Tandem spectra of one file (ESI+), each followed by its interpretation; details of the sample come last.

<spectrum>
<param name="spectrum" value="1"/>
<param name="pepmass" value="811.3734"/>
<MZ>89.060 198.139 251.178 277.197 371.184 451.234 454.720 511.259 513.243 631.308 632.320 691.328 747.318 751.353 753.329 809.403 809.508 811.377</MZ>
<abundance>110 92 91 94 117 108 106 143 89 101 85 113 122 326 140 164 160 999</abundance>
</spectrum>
Precursor loses C2H4O2 to 751.353, C6H12O6 to 631.308. By mass alone: 89.060 C4H9O2+. Possible markers: 89.060 (polyethylene glycol unit). Retention 341 s.

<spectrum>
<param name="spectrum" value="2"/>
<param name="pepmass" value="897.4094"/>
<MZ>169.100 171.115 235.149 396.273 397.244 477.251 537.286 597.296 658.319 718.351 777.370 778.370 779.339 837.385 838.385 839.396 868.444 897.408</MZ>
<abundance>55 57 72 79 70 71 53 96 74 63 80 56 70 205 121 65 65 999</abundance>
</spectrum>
Precursor loses C2H4O2 to 837.385. Retention 348 s.

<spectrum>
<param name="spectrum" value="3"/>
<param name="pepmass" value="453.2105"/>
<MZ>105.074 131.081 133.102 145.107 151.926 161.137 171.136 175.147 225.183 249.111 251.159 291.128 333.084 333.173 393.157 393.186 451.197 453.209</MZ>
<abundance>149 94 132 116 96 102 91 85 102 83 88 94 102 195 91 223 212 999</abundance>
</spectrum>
Ion formula probably C21H34NaO9+. This scan alone may not settle the call. Retention 282 s.

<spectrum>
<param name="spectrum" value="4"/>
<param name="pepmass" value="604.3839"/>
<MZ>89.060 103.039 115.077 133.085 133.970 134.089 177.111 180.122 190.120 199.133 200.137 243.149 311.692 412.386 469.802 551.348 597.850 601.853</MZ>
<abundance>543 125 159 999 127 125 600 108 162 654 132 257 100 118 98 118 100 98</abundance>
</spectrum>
By mass alone: 103.039 C4H7O3+, 89.060 C4H9O2+. Possible markers: 89.060 (polyethylene glycol unit). Retention 248 s.

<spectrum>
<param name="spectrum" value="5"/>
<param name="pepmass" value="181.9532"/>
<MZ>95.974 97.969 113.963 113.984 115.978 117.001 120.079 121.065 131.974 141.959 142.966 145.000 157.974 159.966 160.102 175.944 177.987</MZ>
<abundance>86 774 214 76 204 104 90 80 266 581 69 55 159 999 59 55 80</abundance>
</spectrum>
Likely inorganic or metal-containing ion. Retention 119 s.

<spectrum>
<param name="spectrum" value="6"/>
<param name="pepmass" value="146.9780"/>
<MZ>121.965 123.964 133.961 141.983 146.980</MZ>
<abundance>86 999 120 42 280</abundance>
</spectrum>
Likely inorganic or metal-containing ion. Retention 432 s.

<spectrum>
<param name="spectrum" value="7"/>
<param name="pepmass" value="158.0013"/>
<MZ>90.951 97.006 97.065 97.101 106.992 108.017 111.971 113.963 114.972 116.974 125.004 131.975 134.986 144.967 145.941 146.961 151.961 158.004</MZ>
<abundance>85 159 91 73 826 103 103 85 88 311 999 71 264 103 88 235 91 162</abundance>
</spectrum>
No confident match or formula. Retention 32 s.

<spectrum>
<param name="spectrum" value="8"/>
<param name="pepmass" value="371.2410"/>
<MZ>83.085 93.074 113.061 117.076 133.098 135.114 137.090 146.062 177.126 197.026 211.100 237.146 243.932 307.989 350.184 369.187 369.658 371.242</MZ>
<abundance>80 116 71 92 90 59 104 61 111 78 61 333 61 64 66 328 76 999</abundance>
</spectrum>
By mass alone: 83.085 C6H11+. Retention 276 s.

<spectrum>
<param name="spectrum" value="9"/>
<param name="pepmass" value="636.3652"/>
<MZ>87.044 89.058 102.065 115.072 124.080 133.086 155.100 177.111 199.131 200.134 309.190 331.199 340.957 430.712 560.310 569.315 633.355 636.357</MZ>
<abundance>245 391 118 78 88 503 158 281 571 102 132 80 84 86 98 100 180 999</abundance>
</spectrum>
By mass alone: 102.065 C3H8N3O+, 87.044 C4H7O2+. Retention 251 s.

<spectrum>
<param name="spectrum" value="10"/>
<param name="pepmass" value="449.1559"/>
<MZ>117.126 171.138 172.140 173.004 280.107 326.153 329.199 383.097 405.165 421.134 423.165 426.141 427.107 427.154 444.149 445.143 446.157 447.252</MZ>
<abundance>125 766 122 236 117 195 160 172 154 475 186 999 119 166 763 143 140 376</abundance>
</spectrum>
Precursor loses CO2 to 405.165. By mass alone: 171.138 C10H19O2+, 117.126 C7H17O+. Retention 306 s.

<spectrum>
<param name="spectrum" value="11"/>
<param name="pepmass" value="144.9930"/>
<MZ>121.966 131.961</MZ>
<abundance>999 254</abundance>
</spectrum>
Likely inorganic or metal-containing ion. Retention 431 s.

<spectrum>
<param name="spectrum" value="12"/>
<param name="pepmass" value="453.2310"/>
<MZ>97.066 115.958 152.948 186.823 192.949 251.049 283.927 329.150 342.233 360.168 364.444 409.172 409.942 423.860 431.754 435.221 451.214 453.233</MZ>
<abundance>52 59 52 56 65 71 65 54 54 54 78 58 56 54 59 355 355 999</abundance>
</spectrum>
Ion formula probably C19H34N4NaO7+. Another ion of the same compound would help confirm this. Retention 152 s.

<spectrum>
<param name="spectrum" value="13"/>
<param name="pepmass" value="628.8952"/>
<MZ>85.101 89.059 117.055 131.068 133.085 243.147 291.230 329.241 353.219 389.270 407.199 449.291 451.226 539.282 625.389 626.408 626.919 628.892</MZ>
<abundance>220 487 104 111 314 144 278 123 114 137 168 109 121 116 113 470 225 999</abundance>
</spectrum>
By mass alone: 117.055 C5H9O3+, 89.059 C4H9O2+, 85.101 C6H13+. Possible markers: 89.059 (polyethylene glycol unit). Retention 392 s.

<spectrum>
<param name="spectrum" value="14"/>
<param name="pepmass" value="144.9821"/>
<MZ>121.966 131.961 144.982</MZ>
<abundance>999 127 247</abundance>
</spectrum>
Likely inorganic or metal-containing ion. Retention 349 s.

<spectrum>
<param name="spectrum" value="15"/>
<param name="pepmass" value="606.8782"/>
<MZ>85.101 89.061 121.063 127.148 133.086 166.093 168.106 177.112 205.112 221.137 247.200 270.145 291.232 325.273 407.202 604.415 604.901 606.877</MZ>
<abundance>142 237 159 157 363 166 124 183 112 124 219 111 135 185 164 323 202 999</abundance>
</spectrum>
By mass alone: 127.148 C9H19+, 85.101 C6H13+. Retention 393 s.

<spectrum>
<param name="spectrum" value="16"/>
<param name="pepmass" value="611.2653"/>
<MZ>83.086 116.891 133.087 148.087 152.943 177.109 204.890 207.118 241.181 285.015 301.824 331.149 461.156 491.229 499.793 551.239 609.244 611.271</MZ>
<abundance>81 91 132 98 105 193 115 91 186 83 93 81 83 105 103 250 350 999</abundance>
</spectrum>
By mass alone: 83.086 C6H11+. Retention 289 s.

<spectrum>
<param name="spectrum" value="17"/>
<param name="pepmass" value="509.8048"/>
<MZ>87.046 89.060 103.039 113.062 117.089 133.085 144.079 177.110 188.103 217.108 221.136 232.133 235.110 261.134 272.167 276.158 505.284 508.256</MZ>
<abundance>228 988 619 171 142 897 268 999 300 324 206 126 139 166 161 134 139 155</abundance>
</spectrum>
By mass alone: 103.039 C4H7O3+, 89.060 C4H9O2+. Possible markers: 89.060 (polyethylene glycol unit). Retention 208 s.

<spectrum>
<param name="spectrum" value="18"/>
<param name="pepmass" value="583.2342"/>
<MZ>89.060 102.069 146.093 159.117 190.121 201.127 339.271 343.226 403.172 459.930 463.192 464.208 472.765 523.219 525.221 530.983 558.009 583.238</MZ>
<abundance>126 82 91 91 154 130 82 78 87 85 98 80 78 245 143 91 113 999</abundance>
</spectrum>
Ion formula probably C26H40NaO13+. This scan alone may not settle the call. Retention 269 s.
Peak formulas, by exact mass: 89.060: C4H9O2+; 159.117: C12H15+; 201.127: C14H17O+; 403.172: C20H28NaO7+; 463.192: C22H32NaO9+; 523.219: C26H35O11+ loss of H5NaO2; 583.238: precursor

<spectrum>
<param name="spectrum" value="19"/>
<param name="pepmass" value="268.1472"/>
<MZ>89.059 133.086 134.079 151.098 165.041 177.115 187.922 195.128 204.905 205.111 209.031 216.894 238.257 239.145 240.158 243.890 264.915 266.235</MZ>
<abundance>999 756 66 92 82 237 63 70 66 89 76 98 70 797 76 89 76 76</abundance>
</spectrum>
Unknown. Retention 135 s.

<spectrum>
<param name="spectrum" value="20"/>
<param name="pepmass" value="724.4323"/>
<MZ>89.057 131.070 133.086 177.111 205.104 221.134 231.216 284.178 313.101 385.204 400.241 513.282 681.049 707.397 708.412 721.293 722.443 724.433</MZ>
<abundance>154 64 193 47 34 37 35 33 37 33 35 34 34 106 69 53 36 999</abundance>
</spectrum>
Ion formula probably C31H66NO17+. This scan alone may not settle the call. Retention 201 s.

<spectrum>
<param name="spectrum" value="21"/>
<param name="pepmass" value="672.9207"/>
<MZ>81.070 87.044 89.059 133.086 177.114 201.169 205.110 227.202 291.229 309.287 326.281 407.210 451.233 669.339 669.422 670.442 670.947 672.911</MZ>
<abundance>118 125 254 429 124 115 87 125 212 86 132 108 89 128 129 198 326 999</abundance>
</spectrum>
By mass alone: 89.059 C4H9O2+, 87.044 C4H7O2+, 81.070 C6H9+. Possible markers: 89.059 (polyethylene glycol unit). Retention 391 s.

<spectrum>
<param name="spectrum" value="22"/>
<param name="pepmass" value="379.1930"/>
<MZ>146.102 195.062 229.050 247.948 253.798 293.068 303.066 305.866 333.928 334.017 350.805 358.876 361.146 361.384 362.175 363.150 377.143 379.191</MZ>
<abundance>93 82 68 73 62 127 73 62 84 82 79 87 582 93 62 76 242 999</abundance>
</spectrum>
Ion formula probably C15H32NaO9+. Another ion of the same compound would help confirm this. Retention 135 s.

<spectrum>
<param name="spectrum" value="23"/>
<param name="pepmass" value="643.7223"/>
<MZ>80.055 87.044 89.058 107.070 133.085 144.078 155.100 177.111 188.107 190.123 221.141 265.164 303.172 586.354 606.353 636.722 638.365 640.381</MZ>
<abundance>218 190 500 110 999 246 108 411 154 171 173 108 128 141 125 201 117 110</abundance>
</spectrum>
By mass alone: 107.070 C4H11O3+, 87.044 C4H7O2+. Retention 238 s.

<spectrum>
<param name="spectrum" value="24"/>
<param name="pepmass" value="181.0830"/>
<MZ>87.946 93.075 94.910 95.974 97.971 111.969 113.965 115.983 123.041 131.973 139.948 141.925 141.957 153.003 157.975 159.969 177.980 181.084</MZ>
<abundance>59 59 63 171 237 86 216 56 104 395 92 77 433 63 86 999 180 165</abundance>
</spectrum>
Likely inorganic or metal-containing ion. Retention 84 s.

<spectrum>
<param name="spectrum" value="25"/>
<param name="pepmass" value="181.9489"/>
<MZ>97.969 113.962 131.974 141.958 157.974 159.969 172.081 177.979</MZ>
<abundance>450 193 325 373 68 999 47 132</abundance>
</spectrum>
Likely inorganic or metal-containing ion. Retention 87 s.

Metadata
Sample origin: Homo sapiens
Acquired on: maXis impact HD
Preparation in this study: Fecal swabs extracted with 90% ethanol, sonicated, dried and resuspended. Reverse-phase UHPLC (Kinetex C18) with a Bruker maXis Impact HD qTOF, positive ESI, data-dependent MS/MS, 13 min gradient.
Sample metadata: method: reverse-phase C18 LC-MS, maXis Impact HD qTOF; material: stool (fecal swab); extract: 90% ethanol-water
Title: American Gut Phase 1 - Metabolomics
